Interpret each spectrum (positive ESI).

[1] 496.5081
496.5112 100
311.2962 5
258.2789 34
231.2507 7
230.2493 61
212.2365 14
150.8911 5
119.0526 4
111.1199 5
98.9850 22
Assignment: Best ion formula, uncertain: C32H66NO2+. tR 8.7 min.

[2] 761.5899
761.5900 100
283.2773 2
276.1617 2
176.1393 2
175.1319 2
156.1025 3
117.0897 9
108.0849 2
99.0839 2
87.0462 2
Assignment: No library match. Formula: undetermined. tR 8.7 min.

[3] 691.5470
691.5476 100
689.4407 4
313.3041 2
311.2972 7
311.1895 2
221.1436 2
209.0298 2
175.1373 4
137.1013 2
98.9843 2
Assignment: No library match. Formula: undetermined. tR 8.8 min.

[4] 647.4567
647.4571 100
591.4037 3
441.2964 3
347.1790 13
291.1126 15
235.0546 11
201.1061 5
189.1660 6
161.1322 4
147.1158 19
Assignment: [M+H]+ of C42H63O3P; best candidate, uncertain: Irgafos 168, CC(C)(C)c1ccc(OP(Oc2ccc(C(C)(C)C)cc2C(C)(C)C)Oc2ccc(C(C)(C)C)cc2C(C)(C)C)c(C(C)(C)C)c1. Class: Benzene and substituted derivatives. Estimated probability 0.64. tR 9.9 min.
Fragment ions: m/z 647.4571 C42H64O3P+ precursor; m/z 347.1790 C27H23+; m/z 291.1126 C16H20O3P+; m/z 161.1322 C12H17+; m/z 147.1158 C11H15+
Structure candidates for C42H63O3P [M+H]+, most likely first: Irgafos 168, CC(C)(C)c1ccc(OP(Oc2ccc(C(C)(C)C)cc2C(C)(C)C)Oc2ccc(C(C)(C)C)cc2C(C)(C)C)c(C(C)(C)C)c1: 64%; tris[2-tert-butyl-4-(2-methylpropyl)phenyl] phosphite, CC(C)Cc1ccc(OP(Oc2ccc(CC(C)C)cc2C(C)(C)C)Oc2ccc(CC(C)C)cc2C(C)(C)C)c(C(C)(C)C)c1: 3%; not listed: 33%

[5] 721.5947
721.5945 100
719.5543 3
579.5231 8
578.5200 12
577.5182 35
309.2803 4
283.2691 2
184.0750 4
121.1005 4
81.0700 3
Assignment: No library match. Formula: undetermined. tR 11.8 min.

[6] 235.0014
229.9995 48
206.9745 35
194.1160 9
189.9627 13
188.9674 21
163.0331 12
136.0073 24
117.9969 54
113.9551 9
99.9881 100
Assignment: Reads as inorganic or metal-containing ion. A better scan would help confirm this. Estimated probability 0.72. tR 12.5 min.

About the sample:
Sample origin: Homo sapiens
MS platform: maXis
Study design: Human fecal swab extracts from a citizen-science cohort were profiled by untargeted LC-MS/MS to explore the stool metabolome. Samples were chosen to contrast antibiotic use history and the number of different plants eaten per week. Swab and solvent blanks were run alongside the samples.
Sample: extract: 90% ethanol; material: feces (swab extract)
Dataset: AMG 500 09202016
